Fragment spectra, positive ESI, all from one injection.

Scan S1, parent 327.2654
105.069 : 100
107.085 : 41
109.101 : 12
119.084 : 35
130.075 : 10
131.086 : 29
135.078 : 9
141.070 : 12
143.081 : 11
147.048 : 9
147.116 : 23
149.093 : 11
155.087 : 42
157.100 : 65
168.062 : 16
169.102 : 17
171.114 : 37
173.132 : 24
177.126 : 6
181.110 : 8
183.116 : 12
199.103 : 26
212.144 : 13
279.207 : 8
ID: Small ions: 173.132 C13H17+, 157.100 C12H13+, 141.070 C11H9+, 131.086 C10H11+, 107.085 C8H11+, 105.069 C8H9+. It comes off at 12.7 min.

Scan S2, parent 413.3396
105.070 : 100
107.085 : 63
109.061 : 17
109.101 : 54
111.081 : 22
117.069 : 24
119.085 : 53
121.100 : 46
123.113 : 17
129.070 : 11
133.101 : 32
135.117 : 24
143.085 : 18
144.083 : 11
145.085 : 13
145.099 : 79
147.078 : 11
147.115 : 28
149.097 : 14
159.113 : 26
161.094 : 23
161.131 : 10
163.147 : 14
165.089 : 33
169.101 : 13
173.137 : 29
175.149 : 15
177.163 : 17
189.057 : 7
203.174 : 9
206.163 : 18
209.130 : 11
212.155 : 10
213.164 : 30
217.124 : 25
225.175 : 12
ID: Tentative composition C28H45O2+. It comes off at 12.7 min.
Chance of each structure for C28H44O2 [M+H]+: 1alpha-hydroxyvitamin D2, C=C1C(=CC=C2CCCC3(C)C2CCC3C(C)C=CC(C)C(C)C)CC(O)CC1O: 0.46; none of these: 0.54
Peak assignments: m/z 105.070 C8H9+; m/z 107.085 C8H11+; m/z 109.101 C8H13+; m/z 111.081 C7H11O+; m/z 117.069 C9H9+; m/z 119.085 C9H11+; m/z 121.100 C9H13+; m/z 129.070 C10H9+; m/z 133.101 C10H13+; m/z 135.117 C10H15+; m/z 143.085 C11H11+; m/z 145.099 C11H13+; m/z 147.115 C11H15+; m/z 161.094 C11H13O+; m/z 161.131 C12H17+; m/z 163.147 C12H19+; m/z 169.101 C13H13+; m/z 175.149 C13H19+; m/z 177.163 C13H21+; m/z 213.164 C16H21+

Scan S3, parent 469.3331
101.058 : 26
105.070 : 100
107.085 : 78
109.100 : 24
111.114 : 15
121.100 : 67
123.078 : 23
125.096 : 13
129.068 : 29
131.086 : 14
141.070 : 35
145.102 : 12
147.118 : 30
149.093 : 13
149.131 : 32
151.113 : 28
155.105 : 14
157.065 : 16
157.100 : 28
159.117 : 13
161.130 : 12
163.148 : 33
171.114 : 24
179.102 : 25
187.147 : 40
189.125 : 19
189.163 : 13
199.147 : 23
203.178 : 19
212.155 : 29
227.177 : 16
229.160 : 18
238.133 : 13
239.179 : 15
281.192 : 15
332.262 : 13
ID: Tentative composition C30H45O4+. It comes off at 12.7 min.
Peak assignments: m/z 101.058 C5H9O2+; m/z 105.070 C8H9+; m/z 107.085 C8H11+; m/z 109.100 C8H13+; m/z 121.100 C9H13+; m/z 125.096 C8H13O+; m/z 129.068 C10H9+; m/z 131.086 C10H11+; m/z 141.070 C11H9+; m/z 145.102 C11H13+; m/z 149.131 C11H17+; m/z 157.065 C11H9O+; m/z 157.100 C12H13+; m/z 159.117 C12H15+; m/z 163.148 C12H19+; m/z 187.147 C14H19+; m/z 189.125 C13H17O+; m/z 189.163 C14H21+; m/z 199.147 C15H19+; m/z 203.178 C15H23+; m/z 227.177 C17H23+; m/z 239.179 C18H23+

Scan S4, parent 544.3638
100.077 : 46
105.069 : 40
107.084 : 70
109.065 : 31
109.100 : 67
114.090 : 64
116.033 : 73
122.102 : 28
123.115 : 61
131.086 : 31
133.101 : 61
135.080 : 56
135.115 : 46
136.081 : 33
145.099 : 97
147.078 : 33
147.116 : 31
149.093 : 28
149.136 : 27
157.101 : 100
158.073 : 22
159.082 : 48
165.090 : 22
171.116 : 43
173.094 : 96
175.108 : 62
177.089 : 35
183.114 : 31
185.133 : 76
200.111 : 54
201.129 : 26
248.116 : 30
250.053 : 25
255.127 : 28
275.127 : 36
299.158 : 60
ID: Small ions: 157.101 C12H13+, 133.101 C10H13+, 131.086 C10H11+, 116.033 C4H6NO3+, 109.065 C7H9O+, 105.069 C8H9+. It comes off at 12.7 min.

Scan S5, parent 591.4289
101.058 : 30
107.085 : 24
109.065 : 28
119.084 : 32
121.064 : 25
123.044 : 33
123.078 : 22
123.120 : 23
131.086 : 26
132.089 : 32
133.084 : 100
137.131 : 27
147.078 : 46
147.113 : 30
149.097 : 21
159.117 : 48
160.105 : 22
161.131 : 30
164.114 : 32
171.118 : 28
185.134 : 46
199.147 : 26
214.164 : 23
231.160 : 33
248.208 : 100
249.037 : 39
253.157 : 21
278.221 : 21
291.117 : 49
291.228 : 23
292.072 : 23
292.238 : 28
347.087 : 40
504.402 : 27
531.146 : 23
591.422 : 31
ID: Small ions: 159.117 C12H15+, 131.086 C10H11+. It comes off at 12.7 min.

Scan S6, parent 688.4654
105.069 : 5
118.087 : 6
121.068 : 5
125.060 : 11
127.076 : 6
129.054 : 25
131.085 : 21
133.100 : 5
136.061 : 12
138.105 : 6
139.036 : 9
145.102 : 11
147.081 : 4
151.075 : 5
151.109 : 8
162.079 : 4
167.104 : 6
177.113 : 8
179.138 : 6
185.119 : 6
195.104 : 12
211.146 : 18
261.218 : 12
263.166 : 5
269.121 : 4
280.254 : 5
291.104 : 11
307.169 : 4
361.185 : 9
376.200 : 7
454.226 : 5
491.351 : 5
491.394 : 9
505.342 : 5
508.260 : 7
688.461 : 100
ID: Small ions: 145.102 C11H13+, 133.100 C10H13+, 131.085 C10H11+, 127.076 C7H11O2+, 118.087 C5H12NO2+, 105.069 C8H9+. It comes off at 12.7 min.

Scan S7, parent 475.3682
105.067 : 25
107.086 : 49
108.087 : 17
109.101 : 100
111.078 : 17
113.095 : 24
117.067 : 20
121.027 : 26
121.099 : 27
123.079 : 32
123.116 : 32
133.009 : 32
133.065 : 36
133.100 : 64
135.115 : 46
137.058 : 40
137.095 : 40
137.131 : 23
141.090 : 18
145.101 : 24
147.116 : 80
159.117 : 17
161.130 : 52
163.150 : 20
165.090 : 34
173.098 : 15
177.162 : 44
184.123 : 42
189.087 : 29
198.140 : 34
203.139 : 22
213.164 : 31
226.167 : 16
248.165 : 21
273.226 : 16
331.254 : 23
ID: Small ions: 159.117 C12H15+, 147.116 C11H15+, 145.101 C11H13+, 123.116 C9H15+, 109.101 C8H13+, 107.086 C8H11+. It comes off at 12.7 min.

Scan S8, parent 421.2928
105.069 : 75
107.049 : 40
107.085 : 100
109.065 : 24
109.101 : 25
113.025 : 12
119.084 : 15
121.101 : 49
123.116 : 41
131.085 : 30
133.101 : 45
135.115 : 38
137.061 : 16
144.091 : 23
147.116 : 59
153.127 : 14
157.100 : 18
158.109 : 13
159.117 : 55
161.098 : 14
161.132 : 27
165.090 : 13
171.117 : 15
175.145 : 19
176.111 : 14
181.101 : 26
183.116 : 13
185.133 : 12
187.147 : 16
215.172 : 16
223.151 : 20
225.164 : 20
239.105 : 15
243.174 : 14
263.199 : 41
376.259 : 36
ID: Tentative composition C25H41O5+. It comes off at 12.8 min.
Peak assignments: m/z 105.069 C8H9+; m/z 107.049 C7H7O+; m/z 107.085 C8H11+; m/z 109.065 C7H9O+; m/z 109.101 C8H13+; m/z 119.084 C9H11+; m/z 121.101 C9H13+; m/z 123.116 C9H15+; m/z 131.085 C10H11+; m/z 133.101 C10H13+; m/z 147.116 C11H15+; m/z 153.127 C10H17O+; m/z 157.100 C12H13+; m/z 159.117 C12H15+; m/z 161.132 C12H17+; m/z 165.090 C10H13O2+; m/z 171.117 C13H15+; m/z 181.101 C14H13+; m/z 183.116 C14H15+; m/z 185.133 C14H17+; m/z 187.147 C14H19+; m/z 225.164 C17H21+; m/z 243.174 C17H23O+; m/z 263.199 C17H27O2+

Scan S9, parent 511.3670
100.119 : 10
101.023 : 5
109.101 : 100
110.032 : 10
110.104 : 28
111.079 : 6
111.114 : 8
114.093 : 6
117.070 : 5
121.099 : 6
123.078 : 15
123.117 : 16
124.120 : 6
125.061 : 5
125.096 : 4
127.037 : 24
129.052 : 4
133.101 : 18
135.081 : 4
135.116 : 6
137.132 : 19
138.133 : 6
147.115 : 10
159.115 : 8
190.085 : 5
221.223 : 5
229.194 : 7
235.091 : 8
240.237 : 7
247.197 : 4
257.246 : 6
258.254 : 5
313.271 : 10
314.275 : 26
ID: Small ions: 137.132 C10H17+, 133.101 C10H13+, 123.117 C9H15+, 117.070 C9H9+, 109.101 C8H13+. It comes off at 12.8 min.

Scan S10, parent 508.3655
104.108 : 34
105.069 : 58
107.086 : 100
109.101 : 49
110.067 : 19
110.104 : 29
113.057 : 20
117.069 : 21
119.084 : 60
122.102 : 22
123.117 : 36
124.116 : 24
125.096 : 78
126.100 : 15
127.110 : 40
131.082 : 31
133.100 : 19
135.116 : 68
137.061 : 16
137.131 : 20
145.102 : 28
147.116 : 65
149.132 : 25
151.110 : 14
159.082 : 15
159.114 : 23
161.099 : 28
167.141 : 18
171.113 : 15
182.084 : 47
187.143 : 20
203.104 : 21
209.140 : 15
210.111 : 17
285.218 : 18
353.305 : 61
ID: Small ions: 149.132 C11H17+, 145.102 C11H13+, 133.100 C10H13+, 123.117 C9H15+, 109.101 C8H13+, 107.086 C8H11+, 105.069 C8H9+, 104.108 C5H14NO+. Commonly read as 104.108 (choline), though other structures fit. It comes off at 12.8 min.

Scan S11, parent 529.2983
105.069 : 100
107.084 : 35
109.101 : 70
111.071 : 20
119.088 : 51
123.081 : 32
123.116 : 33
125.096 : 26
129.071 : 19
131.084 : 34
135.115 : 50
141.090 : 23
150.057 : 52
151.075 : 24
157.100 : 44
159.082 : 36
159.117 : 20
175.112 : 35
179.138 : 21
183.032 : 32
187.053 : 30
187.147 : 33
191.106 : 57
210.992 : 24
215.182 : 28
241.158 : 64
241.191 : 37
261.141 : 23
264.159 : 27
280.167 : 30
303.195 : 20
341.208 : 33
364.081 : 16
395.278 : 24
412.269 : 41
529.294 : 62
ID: Small ions: 159.117 C12H15+, 123.116 C9H15+, 109.101 C8H13+. It comes off at 12.8 min.

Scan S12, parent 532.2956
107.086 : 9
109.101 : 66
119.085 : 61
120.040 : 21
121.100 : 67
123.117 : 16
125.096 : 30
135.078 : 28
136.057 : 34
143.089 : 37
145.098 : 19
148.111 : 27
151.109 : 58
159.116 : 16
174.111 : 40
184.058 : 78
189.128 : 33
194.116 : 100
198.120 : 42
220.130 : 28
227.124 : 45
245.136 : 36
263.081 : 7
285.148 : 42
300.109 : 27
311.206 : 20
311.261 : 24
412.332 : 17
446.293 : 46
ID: Mass differences fit C3H2O3 to 446.293. Small ions: 123.117 C9H15+, 119.085 C9H11+, 109.101 C8H13+, 107.086 C8H11+. It comes off at 12.8 min.

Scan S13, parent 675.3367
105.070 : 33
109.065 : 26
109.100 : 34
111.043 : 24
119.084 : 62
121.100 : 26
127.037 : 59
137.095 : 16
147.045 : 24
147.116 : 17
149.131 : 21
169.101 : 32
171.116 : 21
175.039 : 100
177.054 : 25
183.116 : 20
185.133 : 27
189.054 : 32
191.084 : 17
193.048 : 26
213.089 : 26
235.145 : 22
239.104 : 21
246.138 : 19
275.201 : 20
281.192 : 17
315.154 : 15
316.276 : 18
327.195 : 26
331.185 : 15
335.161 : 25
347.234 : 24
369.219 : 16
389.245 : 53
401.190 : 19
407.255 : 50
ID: Candidate ion formulas, none certain: C36H51O12+, score 0.21. Small ions: 169.101 C13H13+, 105.070 C8H9+. It comes off at 12.8 min.

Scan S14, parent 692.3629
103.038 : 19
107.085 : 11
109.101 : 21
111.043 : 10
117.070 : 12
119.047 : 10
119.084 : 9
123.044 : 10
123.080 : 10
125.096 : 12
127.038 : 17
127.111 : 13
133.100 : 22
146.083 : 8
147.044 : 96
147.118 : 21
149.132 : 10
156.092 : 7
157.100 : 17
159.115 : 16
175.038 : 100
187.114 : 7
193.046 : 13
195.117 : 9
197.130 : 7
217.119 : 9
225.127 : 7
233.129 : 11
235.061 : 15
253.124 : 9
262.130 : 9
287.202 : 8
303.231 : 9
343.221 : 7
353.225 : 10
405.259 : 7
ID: Small ions: 149.132 C11H17+, 117.070 C9H9+, 109.101 C8H13+, 103.038 C4H7O3+. It comes off at 12.8 min.

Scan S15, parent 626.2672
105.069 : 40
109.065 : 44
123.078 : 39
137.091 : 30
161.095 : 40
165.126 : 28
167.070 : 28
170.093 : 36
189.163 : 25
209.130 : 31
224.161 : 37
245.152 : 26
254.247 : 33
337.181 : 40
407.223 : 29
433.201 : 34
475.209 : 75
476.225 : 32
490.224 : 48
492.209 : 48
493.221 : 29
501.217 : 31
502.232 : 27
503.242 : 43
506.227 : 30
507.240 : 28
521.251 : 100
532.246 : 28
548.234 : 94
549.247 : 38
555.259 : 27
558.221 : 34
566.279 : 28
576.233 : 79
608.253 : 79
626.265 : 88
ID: Candidate ion formulas, none certain: C32H40N3O10+, score 0.10. Mass differences fit H2O to 608.253. Small ions: 105.069 C8H9+. It comes off at 12.9 min.

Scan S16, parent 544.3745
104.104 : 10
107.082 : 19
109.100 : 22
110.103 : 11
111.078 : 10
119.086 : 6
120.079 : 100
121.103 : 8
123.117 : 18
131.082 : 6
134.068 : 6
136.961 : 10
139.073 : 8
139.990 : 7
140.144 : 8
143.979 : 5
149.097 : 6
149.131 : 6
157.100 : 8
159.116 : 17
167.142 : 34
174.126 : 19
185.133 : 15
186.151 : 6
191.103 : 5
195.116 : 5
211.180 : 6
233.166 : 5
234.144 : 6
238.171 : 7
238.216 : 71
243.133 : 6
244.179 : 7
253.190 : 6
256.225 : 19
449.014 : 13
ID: Small ions: 140.144 C9H18N+, 123.117 C9H15+, 119.086 C9H11+. It comes off at 12.9 min.

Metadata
Source: Oldenlandia diffusa
Instrument: 6545 Q-TOF LC/MS
Preparation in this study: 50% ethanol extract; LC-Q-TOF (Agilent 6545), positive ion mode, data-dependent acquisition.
Extract: 50% ethanol
Material: herbal medicine (traditional Chinese medicine) extract
Study: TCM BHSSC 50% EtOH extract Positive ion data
